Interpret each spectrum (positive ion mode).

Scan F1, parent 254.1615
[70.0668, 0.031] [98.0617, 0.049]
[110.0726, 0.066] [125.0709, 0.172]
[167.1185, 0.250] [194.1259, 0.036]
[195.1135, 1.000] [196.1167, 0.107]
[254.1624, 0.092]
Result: Tentatively Verpacamide A, NC(N)=NCCCC1NC(=O)C2CCCN2C1=O or a related isomer (C11H19N5O2, [M+H]+). Eluted at 0.4 min.
Ranked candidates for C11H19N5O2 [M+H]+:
Verpacamide A, NC(N)=NCCCC1NC(=O)C2CCCN2C1=O: 0.68
not listed: 0.32
Peaks:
254.1624 precursor
195.1135 C10H15N2O2+ loss of CH5N3
167.1185 C9H15N2O+ loss of C2H5N3O
125.0709 C6H9N2O+

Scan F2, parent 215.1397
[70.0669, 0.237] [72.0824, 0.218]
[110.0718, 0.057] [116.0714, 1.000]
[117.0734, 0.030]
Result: C10H19N2O3+; most likely C10H18N2O3 as [M+H]+. No structure assigned. A better scan would help confirm this. Eluted at 0.4 min.
Peaks:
116.0714 C5H10NO2+ loss of C5H9NO

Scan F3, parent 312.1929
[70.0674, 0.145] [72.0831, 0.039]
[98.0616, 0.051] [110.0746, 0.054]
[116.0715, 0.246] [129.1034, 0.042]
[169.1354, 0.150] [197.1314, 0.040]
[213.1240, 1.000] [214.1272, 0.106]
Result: Tentatively Val-pro-pro, CC(C)C(N)C(=O)N1CCCC1C(=O)N1CCCC1C(=O)O or a related isomer (C15H25N3O4, [M+H]+). A better scan would help confirm this. Eluted at 0.4 min.
Ranked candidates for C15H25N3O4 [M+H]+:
Val-pro-pro, CC(C)C(N)C(=O)N1CCCC1C(=O)N1CCCC1C(=O)O: 0.53
not listed: 0.47
Peaks:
213.1240 C10H17N2O3+ loss of C5H9NO
116.0715 C5H10NO2+

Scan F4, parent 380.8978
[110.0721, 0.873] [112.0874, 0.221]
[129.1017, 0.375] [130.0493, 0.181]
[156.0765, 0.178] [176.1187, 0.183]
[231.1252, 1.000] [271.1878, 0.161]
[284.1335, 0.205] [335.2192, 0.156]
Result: Fragments with one fitting formula: 130.0493 C5H8NO3+. Eluted at 0.5 min.

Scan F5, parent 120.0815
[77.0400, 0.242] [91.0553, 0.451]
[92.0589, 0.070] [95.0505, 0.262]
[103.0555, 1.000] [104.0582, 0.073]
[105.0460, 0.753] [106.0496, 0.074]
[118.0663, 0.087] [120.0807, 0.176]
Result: Ion formula probably C8H10N+. A better scan would help confirm this. Eluted at 0.5 min.

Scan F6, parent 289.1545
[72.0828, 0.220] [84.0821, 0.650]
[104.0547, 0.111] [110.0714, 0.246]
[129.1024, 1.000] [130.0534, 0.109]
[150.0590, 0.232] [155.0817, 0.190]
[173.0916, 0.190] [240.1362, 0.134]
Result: Unassigned. Eluted at 0.6 min.

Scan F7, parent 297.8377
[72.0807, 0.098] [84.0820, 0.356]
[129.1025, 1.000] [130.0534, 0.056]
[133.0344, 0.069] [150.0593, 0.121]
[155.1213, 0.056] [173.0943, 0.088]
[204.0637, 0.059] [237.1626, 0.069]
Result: Fragments with one fitting formula: 72.0807 C4H10N+. Eluted at 0.7 min.

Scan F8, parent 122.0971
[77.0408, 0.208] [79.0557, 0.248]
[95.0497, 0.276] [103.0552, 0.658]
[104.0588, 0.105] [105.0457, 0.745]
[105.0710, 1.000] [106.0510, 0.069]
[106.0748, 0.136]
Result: Ion formula C8H12N+; adduct and structure open. Possibly formed in the source. Much of the strong signal is not assigned to this ion. Eluted at 0.7 min.

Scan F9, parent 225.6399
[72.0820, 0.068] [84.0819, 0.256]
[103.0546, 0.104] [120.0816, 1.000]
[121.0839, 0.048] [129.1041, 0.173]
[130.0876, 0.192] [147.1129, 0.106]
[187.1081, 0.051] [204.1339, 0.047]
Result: No confident match or formula. Eluted at 0.7 min.

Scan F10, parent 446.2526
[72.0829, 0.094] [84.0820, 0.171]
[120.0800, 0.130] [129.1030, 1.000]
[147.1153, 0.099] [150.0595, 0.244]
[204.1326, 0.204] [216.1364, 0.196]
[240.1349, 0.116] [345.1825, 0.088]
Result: Fragments with one fitting formula: 129.1030 C6H13N2O+, 120.0800 C8H10N+. Eluted at 0.7 min.

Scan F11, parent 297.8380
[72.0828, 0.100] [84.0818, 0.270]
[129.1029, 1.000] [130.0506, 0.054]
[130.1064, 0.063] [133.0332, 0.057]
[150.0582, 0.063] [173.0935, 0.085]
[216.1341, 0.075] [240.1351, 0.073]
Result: Fragments with one fitting formula: 84.0818 C5H10N+. Eluted at 0.8 min.

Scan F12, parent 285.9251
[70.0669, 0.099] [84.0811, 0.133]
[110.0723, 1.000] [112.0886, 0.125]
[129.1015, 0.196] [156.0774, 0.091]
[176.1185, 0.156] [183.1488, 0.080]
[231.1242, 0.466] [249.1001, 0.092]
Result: Fragments with one fitting formula: 84.0811 C5H10N+. Eluted at 0.9 min.

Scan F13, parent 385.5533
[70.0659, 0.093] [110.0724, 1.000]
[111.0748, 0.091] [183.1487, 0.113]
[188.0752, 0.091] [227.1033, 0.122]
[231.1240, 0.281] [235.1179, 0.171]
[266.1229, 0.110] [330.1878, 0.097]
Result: Fragments with one fitting formula: 70.0659 C4H8N+. Eluted at 0.9 min.

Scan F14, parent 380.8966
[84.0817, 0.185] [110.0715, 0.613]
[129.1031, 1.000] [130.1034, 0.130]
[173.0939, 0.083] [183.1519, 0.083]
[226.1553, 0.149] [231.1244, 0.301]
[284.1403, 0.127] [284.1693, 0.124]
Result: Fragments with one fitting formula: 129.1031 C6H13N2O+, 84.0817 C5H10N+. Eluted at 0.9 min.

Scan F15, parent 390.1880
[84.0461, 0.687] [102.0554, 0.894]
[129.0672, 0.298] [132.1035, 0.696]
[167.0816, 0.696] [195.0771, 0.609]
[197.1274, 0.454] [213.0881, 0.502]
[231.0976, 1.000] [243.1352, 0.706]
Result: Tentatively Glu-Glu-Ile, CCC(C)C(NC(=O)C(CCC(=O)O)NC(=O)C(N)CCC(=O)O)C(=O)O or a related isomer (C16H27N3O8, [M+H]+). Eluted at 1.2 min.
Ranked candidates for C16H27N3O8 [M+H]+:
Glu-Glu-Leu, CC(C)CC(NC(=O)C(CCC(=O)O)NC(=O)C(N)CCC(=O)O)C(=O)O: 0.30
Glu-Glu-Ile, CCC(C)C(NC(=O)C(CCC(=O)O)NC(=O)C(N)CCC(=O)O)C(=O)O: 0.08
not listed: 0.62
Peaks:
243.1352 C11H19N2O4+
231.0976 C9H15N2O5+
213.0881 C9H13N2O4+
197.1274 C10H17N2O2+
195.0771 C9H11N2O3+
167.0816 C8H11N2O2+
102.0554 C4H8NO2+

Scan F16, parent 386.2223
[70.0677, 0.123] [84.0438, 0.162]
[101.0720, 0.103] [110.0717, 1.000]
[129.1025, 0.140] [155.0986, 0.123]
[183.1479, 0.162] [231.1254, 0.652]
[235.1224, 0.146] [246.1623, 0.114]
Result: Fragments with one fitting formula: 129.1025 C6H13N2O+, 101.0720 C4H9N2O+, 84.0438 C4H6NO+. Eluted at 1.5 min.

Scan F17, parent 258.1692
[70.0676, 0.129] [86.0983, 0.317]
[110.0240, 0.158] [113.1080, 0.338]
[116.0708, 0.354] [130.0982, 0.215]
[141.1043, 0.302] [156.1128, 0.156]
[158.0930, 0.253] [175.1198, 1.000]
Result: Ion formula probably C13H24NO4+. The call may need more than this one scan. Eluted at 2.0 min.
Ranked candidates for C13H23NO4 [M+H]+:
4-oxo-4-(2,2,6,6-tetramethylpiperidin-4-yl)oxybutanoic acid, CC1(C)CC(OC(=O)CCC(=O)O)CC(C)(C)N1: 0.26
not listed: 0.74
Peaks:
116.0708 C5H10NO2+
110.0240 C5H4NO2+

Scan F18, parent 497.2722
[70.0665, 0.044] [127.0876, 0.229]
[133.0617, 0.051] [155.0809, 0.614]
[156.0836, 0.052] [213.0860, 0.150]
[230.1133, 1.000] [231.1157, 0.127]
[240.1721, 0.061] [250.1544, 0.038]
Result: Tentatively CCC(C)C(NC(=O)C1CCCN1C(=O)CN)C(=O)N1CCCC1C(=O)NC(CC(N)=O)C(=O)O or a related isomer (C22H36N6O7, [M+H]+). Eluted at 2.4 min.
Ranked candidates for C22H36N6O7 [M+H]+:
CCC(C)C(NC(=O)C1CCCN1C(=O)CN)C(=O)N1CCCC1C(=O)NC(CC(N)=O)C(=O)O: 0.30
CC(C)CC(NC(=O)C1CCCN1C(=O)CN)C(=O)N1CCCC1C(=O)NC(CC(N)=O)C(=O)O (in silico): 0.10
not listed: 0.60
Peaks:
230.1133 C9H16N3O4+
213.0860 C9H13N2O4+
155.0809 C7H11N2O2+
133.0617 C4H9N2O3+

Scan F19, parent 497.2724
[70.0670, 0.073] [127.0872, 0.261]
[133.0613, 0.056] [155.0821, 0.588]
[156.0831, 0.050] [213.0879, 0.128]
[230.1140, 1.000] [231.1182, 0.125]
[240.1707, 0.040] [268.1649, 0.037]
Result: Tentatively CCC(C)C(NC(=O)C1CCCN1C(=O)CN)C(=O)N1CCCC1C(=O)NC(CC(N)=O)C(=O)O or a related isomer (C22H36N6O7, [M+H]+). Class: Polypeptides. Eluted at 2.4 min.
Ranked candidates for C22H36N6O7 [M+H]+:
CCC(C)C(NC(=O)C1CCCN1C(=O)CN)C(=O)N1CCCC1C(=O)NC(CC(N)=O)C(=O)O: 0.30
CC(C)CC(NC(=O)C1CCCN1C(=O)CN)C(=O)N1CCCC1C(=O)NC(CC(N)=O)C(=O)O (in silico): 0.10
not listed: 0.60
Peaks:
240.1707 C12H22N3O2+
230.1140 C9H16N3O4+
155.0821 C7H11N2O2+
133.0613 C4H9N2O3+
127.0872 C6H11N2O+

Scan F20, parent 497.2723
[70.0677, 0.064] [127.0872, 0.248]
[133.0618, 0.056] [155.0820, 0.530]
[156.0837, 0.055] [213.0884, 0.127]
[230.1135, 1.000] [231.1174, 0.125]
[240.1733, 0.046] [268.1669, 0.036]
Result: Tentatively CCC(C)C(NC(=O)C1CCCN1C(=O)CN)C(=O)N1CCCC1C(=O)NC(CC(N)=O)C(=O)O or a related isomer (C22H36N6O7, [M+H]+). Eluted at 2.5 min.
Ranked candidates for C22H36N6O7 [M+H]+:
CCC(C)C(NC(=O)C1CCCN1C(=O)CN)C(=O)N1CCCC1C(=O)NC(CC(N)=O)C(=O)O: 0.30
CC(C)CC(NC(=O)C1CCCN1C(=O)CN)C(=O)N1CCCC1C(=O)NC(CC(N)=O)C(=O)O (in silico): 0.10
not listed: 0.60
Peaks:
240.1733 C17H22N+
230.1135 C9H16N3O4+
213.0884 C10H9N6+
155.0820 C7H11N2O2+
127.0872 C6H11N2O+

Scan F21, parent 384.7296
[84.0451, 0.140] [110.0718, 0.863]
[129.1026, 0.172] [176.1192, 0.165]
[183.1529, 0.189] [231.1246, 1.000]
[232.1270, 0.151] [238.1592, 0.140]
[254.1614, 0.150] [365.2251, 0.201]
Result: Fragments with one fitting formula: 129.1026 C6H13N2O+, 84.0451 C4H6NO+. Eluted at 2.6 min.

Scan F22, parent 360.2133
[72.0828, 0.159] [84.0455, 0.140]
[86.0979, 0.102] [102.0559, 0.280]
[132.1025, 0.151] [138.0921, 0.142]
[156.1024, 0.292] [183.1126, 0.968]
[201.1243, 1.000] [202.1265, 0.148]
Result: Tentatively Glu-Val-Leu, CC(C)CC(NC(=O)C(NC(=O)C(N)CCC(=O)O)C(C)C)C(=O)O or a related isomer (C16H29N3O6, [M+H]+). Eluted at 2.6 min.
Ranked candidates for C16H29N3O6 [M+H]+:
Glu-Val-Leu, CC(C)CC(NC(=O)C(NC(=O)C(N)CCC(=O)O)C(C)C)C(=O)O: 0.32
Glu-Val-Ile, CCC(C)C(NC(=O)C(NC(=O)C(N)CCC(=O)O)C(C)C)C(=O)O: 0.11
not listed: 0.57
Peaks:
201.1243 C9H17N2O3+
183.1126 C9H15N2O2+
156.1024 C8H14NO2+
138.0921 C8H12NO+
132.1025 C6H14NO2+
102.0559 C4H8NO2+

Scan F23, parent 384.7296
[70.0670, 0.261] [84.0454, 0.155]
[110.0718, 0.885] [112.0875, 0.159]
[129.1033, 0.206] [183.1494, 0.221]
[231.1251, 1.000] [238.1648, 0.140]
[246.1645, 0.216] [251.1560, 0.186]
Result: Fragments with one fitting formula: 129.1033 C6H13N2O+, 84.0454 C4H6NO+. Eluted at 2.7 min.

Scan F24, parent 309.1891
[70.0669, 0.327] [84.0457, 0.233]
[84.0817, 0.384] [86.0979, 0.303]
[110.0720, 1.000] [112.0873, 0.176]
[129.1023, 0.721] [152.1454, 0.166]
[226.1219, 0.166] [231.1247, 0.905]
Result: Fragments with one fitting formula: 84.0817 C5H10N+. Eluted at 2.7 min.

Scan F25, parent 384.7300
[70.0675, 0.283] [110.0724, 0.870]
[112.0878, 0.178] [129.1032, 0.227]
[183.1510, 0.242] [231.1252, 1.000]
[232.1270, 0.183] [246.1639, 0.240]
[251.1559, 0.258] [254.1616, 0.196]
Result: Fragments with one fitting formula: 129.1032 C6H13N2O+. Eluted at 2.8 min.

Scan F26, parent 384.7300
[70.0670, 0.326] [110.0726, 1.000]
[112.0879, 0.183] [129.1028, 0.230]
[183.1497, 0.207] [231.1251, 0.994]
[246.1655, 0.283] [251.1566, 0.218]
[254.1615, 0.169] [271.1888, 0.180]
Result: Fragments with one fitting formula: 129.1028 C6H13N2O+. Eluted at 2.8 min.

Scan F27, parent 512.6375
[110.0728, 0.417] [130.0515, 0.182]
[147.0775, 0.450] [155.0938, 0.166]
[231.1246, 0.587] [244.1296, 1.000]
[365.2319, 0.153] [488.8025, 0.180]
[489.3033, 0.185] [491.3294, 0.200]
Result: No confident match or formula. Eluted at 2.8 min.

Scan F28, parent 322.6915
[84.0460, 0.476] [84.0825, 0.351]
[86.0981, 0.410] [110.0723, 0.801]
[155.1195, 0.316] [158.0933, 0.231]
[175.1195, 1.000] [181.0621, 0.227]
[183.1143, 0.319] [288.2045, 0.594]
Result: No confident match or formula. Eluted at 2.9 min.

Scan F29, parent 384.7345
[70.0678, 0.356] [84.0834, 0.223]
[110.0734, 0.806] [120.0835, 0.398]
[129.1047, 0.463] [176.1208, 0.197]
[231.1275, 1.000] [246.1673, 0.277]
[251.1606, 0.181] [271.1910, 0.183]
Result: No confident match or formula. Eluted at 3.4 min.

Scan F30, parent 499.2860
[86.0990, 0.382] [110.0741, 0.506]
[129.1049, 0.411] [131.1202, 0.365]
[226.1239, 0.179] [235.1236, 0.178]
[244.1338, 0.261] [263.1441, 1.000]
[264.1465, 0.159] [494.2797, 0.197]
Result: Ion formula probably C22H39N6O7+. A better scan would help confirm this. Eluted at 3.5 min.

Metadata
Source given for the study: food metagenome
MS platform: maXis
Study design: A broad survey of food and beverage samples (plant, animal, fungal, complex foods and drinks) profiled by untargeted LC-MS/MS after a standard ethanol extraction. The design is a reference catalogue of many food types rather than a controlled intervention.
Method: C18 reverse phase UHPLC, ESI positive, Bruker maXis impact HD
Material: Cheese_cow_semi_hard_or_soft
Setting: solid material, frozen
Extract: ethanol-water (19:1)
Title: GFOP - Food - Beverage - Data set 1
